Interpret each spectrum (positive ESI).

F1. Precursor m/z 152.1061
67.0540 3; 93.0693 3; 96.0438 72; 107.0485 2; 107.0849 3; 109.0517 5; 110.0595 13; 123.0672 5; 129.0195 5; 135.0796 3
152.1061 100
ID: Mass differences fit C3H6 to 110.0595, C4H8 to 96.0438. Peaks explained: 110.0595 C6H8NO+, 96.0438 C5H6NO+, 93.0693 C7H9+, 67.0540 C5H7+. Likely formula C9H13NO ([M+H]+, ion C9H14NO+). RT = 6.4 min

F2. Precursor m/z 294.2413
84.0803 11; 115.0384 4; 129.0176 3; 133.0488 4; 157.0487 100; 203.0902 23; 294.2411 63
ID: Low-mass fragments fit 84.0803 C5H10N+. No confident formula. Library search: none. RT = 6.4 min

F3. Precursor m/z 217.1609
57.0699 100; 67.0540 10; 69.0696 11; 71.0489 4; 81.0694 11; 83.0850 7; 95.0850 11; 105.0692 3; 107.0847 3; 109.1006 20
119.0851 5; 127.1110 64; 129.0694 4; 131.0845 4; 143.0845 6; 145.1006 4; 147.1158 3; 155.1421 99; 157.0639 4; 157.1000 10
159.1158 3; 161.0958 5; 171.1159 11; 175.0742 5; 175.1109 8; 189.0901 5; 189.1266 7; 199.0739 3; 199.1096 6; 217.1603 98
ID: Peaks explained: 155.1421 C10H19O+, 127.1110 C8H15O+, 109.1006 C8H13+, 95.0850 C7H11+, 81.0694 C6H9+, 57.0699 C4H9+. Ion formula probably C12H25OS+. RT = 6.4 min

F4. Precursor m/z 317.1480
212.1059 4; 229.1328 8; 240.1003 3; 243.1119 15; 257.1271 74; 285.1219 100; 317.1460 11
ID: Mass differences fit CH4O to 285.1219, C2H4O2 to 257.1271. Assigned ions: 285.1219 C16H17N2O3+, 257.1271 C15H17N2O2+, 243.1119 C14H15N2O2+, 229.1328 C14H17N2O+. Likely formula C17H20N2O4 ([M+H]+, ion C17H21N2O4+). RT = 6.5 min

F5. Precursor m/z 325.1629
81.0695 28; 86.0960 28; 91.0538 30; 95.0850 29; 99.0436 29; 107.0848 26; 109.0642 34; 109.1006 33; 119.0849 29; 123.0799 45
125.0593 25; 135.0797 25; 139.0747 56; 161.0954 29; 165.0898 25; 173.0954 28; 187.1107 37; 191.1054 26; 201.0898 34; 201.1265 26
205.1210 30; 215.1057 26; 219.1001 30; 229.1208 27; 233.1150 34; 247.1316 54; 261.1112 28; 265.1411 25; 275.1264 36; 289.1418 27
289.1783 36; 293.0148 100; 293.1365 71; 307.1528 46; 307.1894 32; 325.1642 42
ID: Mass differences fit H2O to 307.1528, CH4O to 293.1365, 2 H2O to 289.1418, C2H4O2 to 265.1411. Low-mass fragments fit 139.0747 C8H11O2+, 123.0799 C8H11O+, 119.0849 C9H11+, 109.1006 C8H13+, 109.0642 C7H9O+, 99.0436 C5H7O2+, 95.0850 C7H11+, 91.0538 C7H7+. No confident formula. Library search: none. RT = 6.5 min

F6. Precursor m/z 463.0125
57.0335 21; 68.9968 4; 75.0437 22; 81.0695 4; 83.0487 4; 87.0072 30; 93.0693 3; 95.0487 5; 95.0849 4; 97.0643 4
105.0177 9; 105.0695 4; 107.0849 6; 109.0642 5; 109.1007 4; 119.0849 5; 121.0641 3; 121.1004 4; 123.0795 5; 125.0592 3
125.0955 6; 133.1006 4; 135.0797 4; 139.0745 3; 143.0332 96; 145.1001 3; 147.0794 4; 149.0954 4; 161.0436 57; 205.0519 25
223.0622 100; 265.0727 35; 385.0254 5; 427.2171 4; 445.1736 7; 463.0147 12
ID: Low-mass fragments fit 161.0436 C6H9O5+, 143.0332 C6H7O4+, 125.0955 C8H13O+, 107.0849 C8H11+, 105.0177 C3H5O4+, 87.0072 C3H3O3+, 75.0437 C3H7O2+, 57.0335 C3H5O+. Ranked ion formulas (unconfirmed): C11H17N2O14P2+ 0.71. The first would be C11H16N2O14P2 as [M+H]+. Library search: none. RT = 6.5 min

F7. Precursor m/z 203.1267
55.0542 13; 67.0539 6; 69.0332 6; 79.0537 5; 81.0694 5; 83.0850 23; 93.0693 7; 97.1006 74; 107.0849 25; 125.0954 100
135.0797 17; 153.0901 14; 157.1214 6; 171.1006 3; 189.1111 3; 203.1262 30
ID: Tentatively COC(=O)CCCCCCCC(=O)O (C10H18O4, [M+H]+). RT = 6.6 min.
Candidates for C10H18O4 [M+H]+, with the chance of each: COC(=O)CCCCCCCC(=O)O 66% | Sebacic acid, O=C(O)CCCCCCCCC(=O)O 9% | something else 25%

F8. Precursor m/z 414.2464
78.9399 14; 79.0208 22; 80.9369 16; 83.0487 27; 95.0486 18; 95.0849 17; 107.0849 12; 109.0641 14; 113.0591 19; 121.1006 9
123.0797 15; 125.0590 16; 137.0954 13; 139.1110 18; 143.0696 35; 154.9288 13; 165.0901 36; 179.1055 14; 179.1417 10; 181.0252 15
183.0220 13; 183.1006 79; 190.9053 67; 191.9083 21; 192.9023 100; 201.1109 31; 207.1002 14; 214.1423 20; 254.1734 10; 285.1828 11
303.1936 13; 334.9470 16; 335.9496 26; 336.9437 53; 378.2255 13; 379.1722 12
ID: Mass differences fit 2 H2O to 378.2255. Fragment formulas: 201.1109 C10H17O4+, 183.1006 C10H15O3+, 165.0901 C10H13O2+, 143.0696 C7H11O3+. Likely formula C21H35NO7 ([M+H]+, ion C21H36NO7+). RT = 6.6 min

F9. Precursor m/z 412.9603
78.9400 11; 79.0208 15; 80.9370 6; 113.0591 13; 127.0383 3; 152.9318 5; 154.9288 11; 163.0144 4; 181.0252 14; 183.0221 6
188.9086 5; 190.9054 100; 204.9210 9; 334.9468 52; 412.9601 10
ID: Reads as inorganic or metal-containing ion. RT = 6.6 min

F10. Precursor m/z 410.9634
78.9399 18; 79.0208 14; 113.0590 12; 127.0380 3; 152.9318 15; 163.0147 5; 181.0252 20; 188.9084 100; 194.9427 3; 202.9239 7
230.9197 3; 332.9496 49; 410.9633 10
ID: Reads as inorganic or metal-containing ion. RT = 6.6 min

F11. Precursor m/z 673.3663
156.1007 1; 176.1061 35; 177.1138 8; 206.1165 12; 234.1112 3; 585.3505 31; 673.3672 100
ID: Ranked ion formulas (unconfirmed): C36H53N2O10+ 0.27. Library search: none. RT = 6.6 min

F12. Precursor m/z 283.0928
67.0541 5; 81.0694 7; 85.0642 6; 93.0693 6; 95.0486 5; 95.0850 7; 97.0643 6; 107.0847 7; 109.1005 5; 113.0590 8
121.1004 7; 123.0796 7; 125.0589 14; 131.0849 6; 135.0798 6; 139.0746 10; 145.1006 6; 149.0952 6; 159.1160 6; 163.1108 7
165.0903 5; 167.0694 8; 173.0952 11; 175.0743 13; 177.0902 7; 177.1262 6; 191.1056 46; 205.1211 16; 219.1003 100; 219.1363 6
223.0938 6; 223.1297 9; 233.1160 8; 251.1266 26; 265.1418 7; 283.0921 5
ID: Composition C12H20KO5+; not identified further. This ion alone may not settle the call. RT = 6.6 min

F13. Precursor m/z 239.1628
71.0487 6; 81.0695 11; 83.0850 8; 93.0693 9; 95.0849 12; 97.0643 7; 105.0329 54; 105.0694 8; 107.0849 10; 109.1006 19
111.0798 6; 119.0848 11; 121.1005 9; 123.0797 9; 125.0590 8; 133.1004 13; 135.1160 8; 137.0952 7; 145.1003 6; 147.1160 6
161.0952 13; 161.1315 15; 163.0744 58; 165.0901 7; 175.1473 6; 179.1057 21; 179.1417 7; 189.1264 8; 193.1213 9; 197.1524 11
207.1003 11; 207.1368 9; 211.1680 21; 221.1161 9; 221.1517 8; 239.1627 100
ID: Mass differences fit CO to 211.1680, CH4O to 207.1368, C2H2O to 197.1524, C2H6O to 193.1213. Composition C14H23O3+; not identified further. RT = 6.7 min

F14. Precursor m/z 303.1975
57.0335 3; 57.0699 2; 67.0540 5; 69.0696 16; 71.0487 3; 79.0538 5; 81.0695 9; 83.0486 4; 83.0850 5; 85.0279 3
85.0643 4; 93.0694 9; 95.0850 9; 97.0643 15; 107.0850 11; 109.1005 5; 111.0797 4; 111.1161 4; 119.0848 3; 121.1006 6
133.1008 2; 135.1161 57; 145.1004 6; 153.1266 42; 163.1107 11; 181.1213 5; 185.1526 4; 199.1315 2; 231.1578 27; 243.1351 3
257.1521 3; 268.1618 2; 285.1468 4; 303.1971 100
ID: Likely formula C15H24O5 ([M+NH4]+, ion C15H28NO5+). The selected precursor is its M+1 isotope peak. RT = 6.7 min

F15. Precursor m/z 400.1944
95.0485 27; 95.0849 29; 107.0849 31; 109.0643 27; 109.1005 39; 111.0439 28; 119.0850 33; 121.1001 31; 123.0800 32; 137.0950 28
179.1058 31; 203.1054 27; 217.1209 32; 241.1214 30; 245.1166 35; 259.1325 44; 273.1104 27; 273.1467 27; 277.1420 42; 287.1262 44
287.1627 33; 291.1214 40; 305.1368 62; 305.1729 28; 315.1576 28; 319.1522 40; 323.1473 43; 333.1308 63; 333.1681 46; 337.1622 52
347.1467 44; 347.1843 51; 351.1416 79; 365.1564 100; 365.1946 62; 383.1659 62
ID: Mass differences fit H2O + NH3 to 365.1564. Composition C19H30NO8+; not identified further. This scan alone may not settle the call. RT = 6.7 min

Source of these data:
Source given for the study: environmental samples
Sample metadata: extract: PPL solid-phase extraction; method: laboratory 30; material: algae extract 45% in marine DOM
Dataset: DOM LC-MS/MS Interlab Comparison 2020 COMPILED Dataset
